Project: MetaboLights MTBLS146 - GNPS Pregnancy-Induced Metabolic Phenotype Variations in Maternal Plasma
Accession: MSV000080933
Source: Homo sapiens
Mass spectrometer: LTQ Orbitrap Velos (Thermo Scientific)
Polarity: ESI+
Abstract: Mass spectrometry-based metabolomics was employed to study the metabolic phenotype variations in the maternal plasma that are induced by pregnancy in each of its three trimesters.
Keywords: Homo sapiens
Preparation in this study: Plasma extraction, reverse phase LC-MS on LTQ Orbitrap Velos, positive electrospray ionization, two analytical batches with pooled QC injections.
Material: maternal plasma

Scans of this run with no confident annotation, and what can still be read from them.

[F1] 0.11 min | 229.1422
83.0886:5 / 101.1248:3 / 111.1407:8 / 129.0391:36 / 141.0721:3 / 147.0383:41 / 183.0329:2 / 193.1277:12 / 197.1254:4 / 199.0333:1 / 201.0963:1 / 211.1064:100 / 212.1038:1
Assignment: Ion formula probably C12H21O4+. A better scan would help confirm this. Much of the strong signal is not assigned to this ion.

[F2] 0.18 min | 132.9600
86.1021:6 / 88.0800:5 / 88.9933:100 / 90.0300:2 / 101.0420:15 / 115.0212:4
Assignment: Likely inorganic or metal-containing ion. A better scan would help confirm this. (p = 0.78)

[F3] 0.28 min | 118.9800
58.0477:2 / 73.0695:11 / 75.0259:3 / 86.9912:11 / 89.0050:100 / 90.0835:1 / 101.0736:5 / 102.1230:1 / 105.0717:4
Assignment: Likely inorganic or metal-containing ion. A better scan would help confirm this. (p = 0.78)

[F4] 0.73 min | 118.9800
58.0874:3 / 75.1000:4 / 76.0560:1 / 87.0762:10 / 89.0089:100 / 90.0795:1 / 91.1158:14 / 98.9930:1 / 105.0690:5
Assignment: Likely inorganic or metal-containing ion. A better scan would help confirm this. (p = 0.78)

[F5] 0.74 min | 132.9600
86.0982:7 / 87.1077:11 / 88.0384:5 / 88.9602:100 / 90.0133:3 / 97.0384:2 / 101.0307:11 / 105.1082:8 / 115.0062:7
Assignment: Likely inorganic or metal-containing ion. A better scan would help confirm this. (p = 0.78)

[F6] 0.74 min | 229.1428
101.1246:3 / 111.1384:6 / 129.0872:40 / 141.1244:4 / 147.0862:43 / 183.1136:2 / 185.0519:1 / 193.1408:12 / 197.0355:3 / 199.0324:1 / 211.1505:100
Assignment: Ion formula probably C12H21O4+. A better scan would help confirm this. Much of the strong signal is not assigned to this ion.

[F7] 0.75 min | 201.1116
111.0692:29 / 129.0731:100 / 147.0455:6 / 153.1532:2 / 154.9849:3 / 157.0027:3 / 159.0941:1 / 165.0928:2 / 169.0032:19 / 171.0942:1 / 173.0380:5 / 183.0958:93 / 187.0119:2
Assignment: Ion formula probably C10H17O4+. A better scan would help confirm this. Much of the strong signal is not assigned to this ion.

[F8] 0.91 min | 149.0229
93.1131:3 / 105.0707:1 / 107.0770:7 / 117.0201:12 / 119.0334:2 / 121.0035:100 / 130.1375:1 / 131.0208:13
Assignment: Ion formula probably C8H5O3+. A better scan would help confirm this. Much of the strong signal is not assigned to this ion.

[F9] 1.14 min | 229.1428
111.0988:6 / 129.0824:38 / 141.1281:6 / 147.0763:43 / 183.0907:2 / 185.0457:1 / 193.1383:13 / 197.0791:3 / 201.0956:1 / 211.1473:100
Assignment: Ion formula probably C12H21O4+. A better scan would help confirm this. Much of the strong signal is not assigned to this ion.

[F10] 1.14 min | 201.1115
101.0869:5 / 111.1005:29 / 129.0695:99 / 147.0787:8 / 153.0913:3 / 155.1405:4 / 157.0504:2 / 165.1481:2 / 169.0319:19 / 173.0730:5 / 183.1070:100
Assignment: Ion formula probably C10H17O4+. A better scan would help confirm this.

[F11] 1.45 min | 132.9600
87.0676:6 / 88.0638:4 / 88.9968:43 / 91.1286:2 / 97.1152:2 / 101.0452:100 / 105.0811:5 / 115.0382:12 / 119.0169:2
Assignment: Likely inorganic or metal-containing ion. A better scan would help confirm this. (p = 0.78)

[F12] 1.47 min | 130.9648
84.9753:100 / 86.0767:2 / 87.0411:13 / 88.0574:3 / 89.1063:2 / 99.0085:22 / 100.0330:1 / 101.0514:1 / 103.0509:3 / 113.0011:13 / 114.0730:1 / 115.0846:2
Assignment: Likely inorganic or metal-containing ion. A better scan would help confirm this. (p = 0.77)

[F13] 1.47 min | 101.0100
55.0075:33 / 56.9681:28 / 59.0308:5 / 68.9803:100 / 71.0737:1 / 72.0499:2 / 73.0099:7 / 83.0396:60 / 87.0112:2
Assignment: Likely inorganic or metal-containing ion. A better scan would help confirm this. (p = 0.78)

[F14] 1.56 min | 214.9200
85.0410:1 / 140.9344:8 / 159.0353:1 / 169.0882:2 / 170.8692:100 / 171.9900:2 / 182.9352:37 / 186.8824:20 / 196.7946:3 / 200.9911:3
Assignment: Likely inorganic or metal-containing ion. (p = 0.80)

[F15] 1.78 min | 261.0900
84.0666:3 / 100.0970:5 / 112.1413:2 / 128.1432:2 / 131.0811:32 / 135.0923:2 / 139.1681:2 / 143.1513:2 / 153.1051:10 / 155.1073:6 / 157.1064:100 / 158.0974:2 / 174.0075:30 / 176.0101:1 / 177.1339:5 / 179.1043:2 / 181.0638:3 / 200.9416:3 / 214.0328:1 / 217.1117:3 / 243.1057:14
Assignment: The ion is C8H18N2NaO4S+. A better scan would help confirm this.

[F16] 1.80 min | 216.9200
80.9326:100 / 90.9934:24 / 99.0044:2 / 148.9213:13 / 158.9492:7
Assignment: Likely inorganic or metal-containing ion. A better scan would help confirm this. (p = 0.78)
